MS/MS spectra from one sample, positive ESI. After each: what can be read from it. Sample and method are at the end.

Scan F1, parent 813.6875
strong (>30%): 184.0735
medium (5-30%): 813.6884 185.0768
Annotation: Probably SM 42:2;O2, C47H93N2O6P, as [M+H]+. tR 7.1 min.
Peak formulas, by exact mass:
813.6884 = C47H94N2O6P+ (precursor)
184.0735 = C5H15NO4P+

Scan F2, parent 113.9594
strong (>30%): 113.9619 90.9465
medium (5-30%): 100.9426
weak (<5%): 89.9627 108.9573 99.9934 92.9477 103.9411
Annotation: Likely inorganic or metal-containing ion. tR 7.2 min.

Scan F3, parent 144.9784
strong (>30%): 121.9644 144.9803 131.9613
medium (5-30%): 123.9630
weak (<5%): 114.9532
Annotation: Likely inorganic or metal-containing ion. tR 7.5 min.

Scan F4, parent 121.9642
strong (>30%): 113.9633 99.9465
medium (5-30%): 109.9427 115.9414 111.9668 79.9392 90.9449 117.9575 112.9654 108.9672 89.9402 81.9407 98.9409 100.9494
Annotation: Likely inorganic or metal-containing ion. tR 7.5 min.

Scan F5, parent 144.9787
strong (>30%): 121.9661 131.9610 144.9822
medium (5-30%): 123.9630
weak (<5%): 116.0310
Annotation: Likely inorganic or metal-containing ion. tR 7.5 min.

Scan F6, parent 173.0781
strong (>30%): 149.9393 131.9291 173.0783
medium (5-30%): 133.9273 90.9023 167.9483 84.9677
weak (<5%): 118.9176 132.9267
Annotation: Likely inorganic or metal-containing ion. tR 7.5 min.

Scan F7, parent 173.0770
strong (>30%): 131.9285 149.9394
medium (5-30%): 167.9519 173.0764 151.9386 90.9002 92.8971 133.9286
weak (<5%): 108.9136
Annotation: Likely inorganic or metal-containing ion. tR 7.6 min.

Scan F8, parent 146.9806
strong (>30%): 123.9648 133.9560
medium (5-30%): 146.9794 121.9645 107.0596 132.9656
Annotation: Likely inorganic or metal-containing ion. tR 7.6 min.

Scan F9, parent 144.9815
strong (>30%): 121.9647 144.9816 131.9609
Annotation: Likely inorganic or metal-containing ion. tR 7.6 min.

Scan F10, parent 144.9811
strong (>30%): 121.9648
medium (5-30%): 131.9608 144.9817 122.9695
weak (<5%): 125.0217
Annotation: Likely inorganic or metal-containing ion. tR 7.6 min.

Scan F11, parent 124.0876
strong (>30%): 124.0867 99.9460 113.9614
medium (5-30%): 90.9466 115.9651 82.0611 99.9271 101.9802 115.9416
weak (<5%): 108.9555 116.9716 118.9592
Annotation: Likely inorganic or metal-containing ion. tR 7.7 min.

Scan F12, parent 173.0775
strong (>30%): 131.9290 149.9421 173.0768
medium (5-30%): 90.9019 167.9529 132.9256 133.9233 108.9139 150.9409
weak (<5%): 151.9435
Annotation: Likely inorganic or metal-containing ion. tR 7.7 min.

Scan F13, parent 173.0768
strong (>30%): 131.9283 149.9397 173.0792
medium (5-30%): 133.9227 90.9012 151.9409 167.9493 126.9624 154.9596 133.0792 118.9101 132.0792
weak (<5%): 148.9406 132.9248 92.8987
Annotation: Likely inorganic or metal-containing ion. tR 7.7 min.

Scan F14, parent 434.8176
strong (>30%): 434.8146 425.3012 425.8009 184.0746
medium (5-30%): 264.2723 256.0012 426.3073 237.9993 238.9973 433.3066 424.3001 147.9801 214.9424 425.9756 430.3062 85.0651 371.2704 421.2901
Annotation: No confident formula. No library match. tR 7.7 min.

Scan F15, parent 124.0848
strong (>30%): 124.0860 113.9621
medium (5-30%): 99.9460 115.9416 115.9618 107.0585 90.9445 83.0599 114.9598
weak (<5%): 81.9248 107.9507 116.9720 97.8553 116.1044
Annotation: Neutral losses: NH3 to 107.0585. No confident formula. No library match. tR 7.7 min.

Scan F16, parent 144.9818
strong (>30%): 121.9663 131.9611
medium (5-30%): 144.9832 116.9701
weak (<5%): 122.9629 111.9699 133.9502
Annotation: Likely inorganic or metal-containing ion. tR 7.7 min.

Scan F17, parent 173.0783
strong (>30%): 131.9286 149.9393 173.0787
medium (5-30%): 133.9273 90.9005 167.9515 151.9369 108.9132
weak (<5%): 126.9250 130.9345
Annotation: Likely inorganic or metal-containing ion. tR 7.8 min.

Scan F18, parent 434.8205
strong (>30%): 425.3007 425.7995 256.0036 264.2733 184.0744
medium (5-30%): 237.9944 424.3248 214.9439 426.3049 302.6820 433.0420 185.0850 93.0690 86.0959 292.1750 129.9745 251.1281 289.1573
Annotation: No confident formula. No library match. tR 7.8 min.

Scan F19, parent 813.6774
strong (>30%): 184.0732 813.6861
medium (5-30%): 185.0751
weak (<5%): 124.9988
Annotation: A weak lead: SM 42:3;O2, C47H91N2O6P, [M+H]+. The selected precursor is its M+2 isotope peak. tR 7.8 min.

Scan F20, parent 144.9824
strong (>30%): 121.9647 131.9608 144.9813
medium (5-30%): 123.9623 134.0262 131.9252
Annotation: Likely inorganic or metal-containing ion. tR 7.8 min.

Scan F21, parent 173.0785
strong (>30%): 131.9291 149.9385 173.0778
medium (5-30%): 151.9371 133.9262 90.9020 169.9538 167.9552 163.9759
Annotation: Likely inorganic or metal-containing ion. tR 7.8 min.

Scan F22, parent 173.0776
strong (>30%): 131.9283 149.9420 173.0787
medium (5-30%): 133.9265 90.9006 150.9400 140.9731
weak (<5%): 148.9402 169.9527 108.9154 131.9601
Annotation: Likely inorganic or metal-containing ion. tR 7.8 min.

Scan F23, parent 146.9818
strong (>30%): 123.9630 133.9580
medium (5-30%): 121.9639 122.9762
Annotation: Likely inorganic or metal-containing ion. tR 7.9 min.

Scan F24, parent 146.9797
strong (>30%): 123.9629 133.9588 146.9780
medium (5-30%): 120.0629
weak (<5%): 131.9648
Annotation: Likely inorganic or metal-containing ion. tR 7.9 min.

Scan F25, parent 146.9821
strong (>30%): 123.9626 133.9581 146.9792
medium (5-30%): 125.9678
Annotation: Likely inorganic or metal-containing ion. A better scan would help confirm this. tR 7.9 min.

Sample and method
This injection: blank or medium control
